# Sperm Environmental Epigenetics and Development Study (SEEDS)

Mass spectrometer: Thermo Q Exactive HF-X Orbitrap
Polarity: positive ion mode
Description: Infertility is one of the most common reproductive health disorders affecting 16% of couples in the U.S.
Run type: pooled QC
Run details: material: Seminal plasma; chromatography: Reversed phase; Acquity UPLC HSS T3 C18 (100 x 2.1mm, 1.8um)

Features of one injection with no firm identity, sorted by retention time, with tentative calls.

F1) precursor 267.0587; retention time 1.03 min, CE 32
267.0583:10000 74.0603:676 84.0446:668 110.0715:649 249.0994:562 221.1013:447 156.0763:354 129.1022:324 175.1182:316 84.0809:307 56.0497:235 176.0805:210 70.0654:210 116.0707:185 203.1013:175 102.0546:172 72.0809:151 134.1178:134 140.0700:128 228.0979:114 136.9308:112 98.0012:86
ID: Best ion formula, uncertain: C9H12N2NaO6+. This ion alone may not settle the call.

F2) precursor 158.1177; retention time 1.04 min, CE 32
158.1178:10000[C8H16NO2+ precursor] 112.0755:113[C6H10NO+ (loss of C2H6O)] 70.0652:56[C4H8N+ (loss of C4H8O2)]
ID: Ion C8H16NO2+, likely [M+H]+ of C8H15NO2; structure open. A better scan would help confirm this. Confidence 0.77.

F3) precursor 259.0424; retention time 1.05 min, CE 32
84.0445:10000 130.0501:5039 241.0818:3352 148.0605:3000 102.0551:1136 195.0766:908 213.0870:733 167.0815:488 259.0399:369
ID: Best ion formula, uncertain: C8H12NaO8+. The call may need more than this one scan. Much of the strong signal is not assigned to this ion.

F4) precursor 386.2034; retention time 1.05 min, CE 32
129.1024:10000[C6H13N2O+] 386.2042:6221[C16H28N5O6+ precursor] 240.1343:5439[C11H18N3O3+ (loss of C5H10N2O3)] 147.0767:4812[C5H11N2O3+] 130.0500:2922[C5H8NO3+] 84.0808:1913[C5H10N+] 222.1239:1494[C11H16N3O2+ (loss of C5H12N2O4)] 84.0444:1351[C4H6NO+] 110.0713:992[C5H8N3+] 101.0707:710[C4H9N2O+] 139.0871:466[C7H11N2O+] 369.1796:447 223.1091:423 195.1140:410
ID: Ion C16H28N5O6+, likely [M+H]+ of C16H27N5O6; structure open. Class: Polypeptides. Confidence 0.81.
Candidates, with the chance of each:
- NCCCCC(NC(=O)C1CCC(=O)N1)C(=O)NC(CCC(N)=O)C(=O)O as [M+H]+ (in silico): 19%
- Glu-Lys-Gln, NCCCCC(NC(=O)C(N)CCC(=O)O)C(=O)NC(CCC(N)=O)C(=O)O as [M+H-H2O]+: 4%
- not listed: 77%

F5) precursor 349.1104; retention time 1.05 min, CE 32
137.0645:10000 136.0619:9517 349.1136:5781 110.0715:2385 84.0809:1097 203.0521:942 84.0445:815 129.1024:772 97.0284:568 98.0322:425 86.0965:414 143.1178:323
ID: Small ions: 136.0619 C5H6N5+, 129.1024 C6H13N2O+, 110.0715 C5H8N3+, 97.0284 C5H5O2+, 84.0809 C5H10N+, 84.0445 C4H6NO+. Commonly read as 136.0619 (protonated adenine), 110.0715 (histidine immonium), though other structures fit.

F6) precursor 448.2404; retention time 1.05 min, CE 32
110.0714:10000[C5H8N3+] 84.0808:3652[C5H10N+] 187.1441:2678[C9H19N2O2+] 84.0445:2573[C4H6NO+] 129.1023:2277[C6H13N2O+] 74.0601:1239[C3H8NO+] 86.0965:1104[C5H12N+] 101.0710:1000[C4H9N2O+] 195.0872:804 56.0498:606[C3H6N+] 60.0446:604[C2H6NO+] 130.0864:560[C6H12NO2+] 111.0752:519 83.0604:510[C4H7N2+] 225.0977:505 167.0928:504[C7H11N4O+] 102.0550:500[C4H8NO2+] 105.0659:435[C3H9N2O2+] 147.1130:432[C6H15N2O2+] 166.0613:432[C7H8N3O2+] 93.0449:424[C5H5N2+] 261.1556:380 251.1484:349 88.0393:311
ID: Ion C18H34N5O8+, likely [M+H]+ of C18H33N5O8; structure open. A better scan would help confirm this. Confidence 0.93.
Candidates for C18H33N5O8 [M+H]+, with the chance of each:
- CC(C)C(NC(=O)C(N)CC(=O)O)C(=O)NC(CO)C(=O)NC(CCCCN)C(=O)O (in silico): 14%
- not listed: 86%

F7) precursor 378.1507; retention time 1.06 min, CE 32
203.1029:10000[C8H15N2O4+ (loss of C6H9NO5)] 231.0979:9316[C9H15N2O5+ (loss of C5H9NO4)] 140.0708:2966[C7H10NO2+] 84.0446:2092[C4H6NO+] 74.0602:1945[C3H8NO+] 148.0606:1886[C5H10NO4+] 168.0658:1816[C8H10NO3+] 259.0923:1648[C10H15N2O6+ (loss of C4H9NO3)] 185.0927:1354[C8H13N2O3+ (loss of C6H11NO6)] 102.0550:1295[C4H8NO2+] 101.0711:1039[C4H9N2O+] 130.0499:1038[C5H8NO3+] 241.0821:967[C10H13N2O5+ (loss of C4H11NO4)] 378.1503:894[C14H24N3O9+ precursor] 159.0773:645[C6H11N2O3+] 213.0874:453[C9H13N2O4+ (loss of C5H11NO5)] 277.1038:448[C10H17N2O7+ (loss of C4H7NO2)] 158.0824:415 170.0447:403[C7H8NO4+] 299.0871:362 167.0821:302
ID: [M+H]+ of C14H23N3O9; a weak lead is Thr-Glu-Glu, CC(O)C(N)C(=O)NC(CCC(=O)O)C(=O)NC(CCC(=O)O)C(=O)O or something close to it. Confidence 0.52.
Candidates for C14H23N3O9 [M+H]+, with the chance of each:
- Thr-Glu-Glu, CC(O)C(N)C(=O)NC(CCC(=O)O)C(=O)NC(CCC(=O)O)C(=O)O: 35%
- not listed: 65%

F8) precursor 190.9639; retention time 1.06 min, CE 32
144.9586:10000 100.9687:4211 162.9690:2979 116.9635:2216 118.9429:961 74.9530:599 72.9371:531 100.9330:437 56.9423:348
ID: Reads as inorganic or metal-containing ion. Confidence 0.80.

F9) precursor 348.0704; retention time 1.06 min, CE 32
136.0620:10000[C5H6N5+ protonated adenine] 348.0696:786[C10H15N5O7P+ precursor] 97.0286:462[C5H5O2+]
ID: [M+H]+ of C10H14N5O7P, probably adenosine 5'-monophosphate, Nc1ncnc2c1ncn2C1OC(COP(=O)(O)O)C(O)C1O. Confidence 0.82.
Candidates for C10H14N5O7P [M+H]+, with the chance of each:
- adenosine 5'-monophosphate, Nc1ncnc2c1ncn2C1OC(COP(=O)(O)O)C(O)C1O: 82%
- not listed: 18%

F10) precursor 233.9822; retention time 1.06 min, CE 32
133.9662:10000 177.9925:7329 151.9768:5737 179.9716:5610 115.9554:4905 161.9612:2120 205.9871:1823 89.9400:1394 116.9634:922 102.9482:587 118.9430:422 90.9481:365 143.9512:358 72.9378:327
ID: Reads as inorganic or metal-containing ion. Confidence 0.80.

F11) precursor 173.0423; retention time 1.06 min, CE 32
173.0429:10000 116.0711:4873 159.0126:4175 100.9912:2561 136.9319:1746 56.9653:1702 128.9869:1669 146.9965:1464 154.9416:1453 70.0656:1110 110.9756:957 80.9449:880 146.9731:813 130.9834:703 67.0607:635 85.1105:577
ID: No confident match or formula.

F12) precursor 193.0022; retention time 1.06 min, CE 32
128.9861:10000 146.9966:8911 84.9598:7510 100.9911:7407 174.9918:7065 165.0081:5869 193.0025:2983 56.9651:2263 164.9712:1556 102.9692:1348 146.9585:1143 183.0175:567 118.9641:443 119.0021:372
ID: Probably not a sample metabolite as such: calcium adduct ion, CaC4H9O6+. Confidence 0.97.

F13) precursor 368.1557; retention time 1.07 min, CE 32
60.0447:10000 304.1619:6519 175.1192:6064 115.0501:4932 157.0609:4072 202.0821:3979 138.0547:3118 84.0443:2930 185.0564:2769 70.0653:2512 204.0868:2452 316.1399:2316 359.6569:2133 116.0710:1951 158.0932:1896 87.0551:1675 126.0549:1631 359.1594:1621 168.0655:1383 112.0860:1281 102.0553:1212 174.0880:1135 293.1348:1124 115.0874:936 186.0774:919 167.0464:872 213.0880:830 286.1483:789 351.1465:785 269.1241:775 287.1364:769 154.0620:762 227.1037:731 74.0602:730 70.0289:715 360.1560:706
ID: Composition C14H26NO10+; not identified further. A better scan would help confirm this. The spectrum may be mixed.

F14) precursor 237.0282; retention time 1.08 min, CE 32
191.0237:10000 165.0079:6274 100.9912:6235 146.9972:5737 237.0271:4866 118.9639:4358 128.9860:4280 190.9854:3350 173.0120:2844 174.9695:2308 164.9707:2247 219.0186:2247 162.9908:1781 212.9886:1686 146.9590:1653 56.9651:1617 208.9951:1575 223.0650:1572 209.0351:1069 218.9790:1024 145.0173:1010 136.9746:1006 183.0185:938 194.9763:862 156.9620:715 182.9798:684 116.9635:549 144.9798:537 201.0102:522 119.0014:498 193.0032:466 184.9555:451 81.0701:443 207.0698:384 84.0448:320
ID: Probably not a sample metabolite as such: calcium adduct ion, CaC7H12NO4Na+. Confidence 0.58. The spectrum may be mixed.

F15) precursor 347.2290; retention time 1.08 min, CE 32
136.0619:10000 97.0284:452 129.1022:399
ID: Composition C15H31N4O5+; not identified further. A better scan would help confirm this. The spectrum may be mixed.

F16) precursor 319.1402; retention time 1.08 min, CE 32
110.0714:10000[C5H8N3+] 319.1407:2305[C15H19N4O4+ precursor] 301.1295:1154[C15H17N4O3+ (loss of H2O)] 156.0770:753[C6H10N3O2+ (loss of C9H9NO2)] 273.1346:666[C14H17N4O2+ (loss of CH2O2)] 138.0663:594[C6H8N3O+ (loss of C9H11NO3)]
ID: [M+H]+ of C15H18N4O4; a weak lead is histidyltyrosine, NC(Cc1cnc[nH]1)C(=O)NC(Cc1ccc(O)cc1)C(=O)O or something close to it. Class: Carboxylic acids and derivatives. Confidence 0.52.
Candidates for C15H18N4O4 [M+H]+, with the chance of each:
- histidyltyrosine, NC(Cc1cnc[nH]1)C(=O)NC(Cc1ccc(O)cc1)C(=O)O: 35%
- not listed: 65%
